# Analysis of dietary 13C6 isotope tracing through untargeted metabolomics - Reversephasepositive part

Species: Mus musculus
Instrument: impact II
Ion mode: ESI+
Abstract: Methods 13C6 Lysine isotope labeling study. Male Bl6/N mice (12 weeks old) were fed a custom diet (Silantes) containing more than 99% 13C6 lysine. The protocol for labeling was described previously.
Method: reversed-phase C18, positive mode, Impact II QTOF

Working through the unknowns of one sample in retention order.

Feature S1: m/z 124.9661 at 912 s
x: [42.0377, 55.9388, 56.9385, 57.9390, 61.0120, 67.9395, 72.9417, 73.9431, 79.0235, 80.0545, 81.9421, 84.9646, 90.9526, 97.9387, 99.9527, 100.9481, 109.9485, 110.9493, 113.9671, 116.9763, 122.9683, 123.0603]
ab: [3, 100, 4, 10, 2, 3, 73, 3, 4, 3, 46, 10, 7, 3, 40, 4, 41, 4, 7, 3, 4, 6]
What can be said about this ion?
Reads as inorganic or metal-containing ion.

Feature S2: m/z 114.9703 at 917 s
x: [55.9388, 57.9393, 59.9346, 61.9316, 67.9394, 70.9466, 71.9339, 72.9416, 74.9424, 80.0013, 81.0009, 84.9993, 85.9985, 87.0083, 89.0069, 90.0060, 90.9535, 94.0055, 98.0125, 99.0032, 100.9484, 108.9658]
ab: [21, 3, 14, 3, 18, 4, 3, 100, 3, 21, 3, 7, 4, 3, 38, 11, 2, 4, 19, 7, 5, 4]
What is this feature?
Reads as inorganic or metal-containing ion. A better scan would help confirm this.

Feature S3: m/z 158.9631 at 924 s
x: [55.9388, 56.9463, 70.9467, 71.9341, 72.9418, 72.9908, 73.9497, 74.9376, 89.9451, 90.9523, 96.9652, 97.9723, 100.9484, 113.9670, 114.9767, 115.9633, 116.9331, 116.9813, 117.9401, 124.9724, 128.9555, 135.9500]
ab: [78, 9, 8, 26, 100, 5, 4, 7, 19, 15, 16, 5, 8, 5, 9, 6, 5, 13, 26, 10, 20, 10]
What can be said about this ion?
Reads as inorganic or metal-containing ion. A better scan would help confirm this.

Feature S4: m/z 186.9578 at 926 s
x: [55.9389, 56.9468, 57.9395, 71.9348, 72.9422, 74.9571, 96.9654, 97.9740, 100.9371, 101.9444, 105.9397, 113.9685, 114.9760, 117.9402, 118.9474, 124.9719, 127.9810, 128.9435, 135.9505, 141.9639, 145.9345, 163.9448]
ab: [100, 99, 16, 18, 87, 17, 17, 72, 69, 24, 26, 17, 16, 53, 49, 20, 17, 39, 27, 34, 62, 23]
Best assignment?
Reads as inorganic or metal-containing ion.

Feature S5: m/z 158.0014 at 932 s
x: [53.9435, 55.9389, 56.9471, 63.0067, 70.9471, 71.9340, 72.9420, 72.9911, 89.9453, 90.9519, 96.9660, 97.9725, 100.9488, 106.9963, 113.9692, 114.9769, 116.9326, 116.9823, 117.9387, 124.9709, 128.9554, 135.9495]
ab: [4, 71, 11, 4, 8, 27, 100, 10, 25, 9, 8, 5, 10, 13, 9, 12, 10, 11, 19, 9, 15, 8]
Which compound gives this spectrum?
Reads as inorganic or metal-containing ion.

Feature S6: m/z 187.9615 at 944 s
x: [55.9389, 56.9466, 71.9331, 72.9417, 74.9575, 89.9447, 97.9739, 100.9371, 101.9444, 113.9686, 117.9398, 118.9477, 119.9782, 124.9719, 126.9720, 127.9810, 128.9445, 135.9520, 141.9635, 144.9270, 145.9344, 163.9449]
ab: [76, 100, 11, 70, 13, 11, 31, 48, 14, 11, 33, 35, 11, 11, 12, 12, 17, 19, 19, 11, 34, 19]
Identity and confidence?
Reads as inorganic or metal-containing ion.

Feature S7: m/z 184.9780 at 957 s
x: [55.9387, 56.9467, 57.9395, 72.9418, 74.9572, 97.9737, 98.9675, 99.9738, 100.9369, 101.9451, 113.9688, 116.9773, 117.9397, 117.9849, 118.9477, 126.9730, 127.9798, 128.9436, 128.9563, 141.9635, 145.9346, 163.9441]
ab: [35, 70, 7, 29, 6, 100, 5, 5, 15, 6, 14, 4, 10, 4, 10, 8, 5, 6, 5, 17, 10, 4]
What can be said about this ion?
Reads as inorganic or metal-containing ion.

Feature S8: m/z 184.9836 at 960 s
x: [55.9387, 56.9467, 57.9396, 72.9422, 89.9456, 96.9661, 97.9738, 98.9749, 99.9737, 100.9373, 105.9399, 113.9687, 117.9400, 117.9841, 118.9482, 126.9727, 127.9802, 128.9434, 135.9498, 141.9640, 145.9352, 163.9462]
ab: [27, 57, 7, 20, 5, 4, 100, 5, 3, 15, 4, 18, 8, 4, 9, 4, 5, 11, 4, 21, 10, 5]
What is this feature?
Reads as inorganic or metal-containing ion.
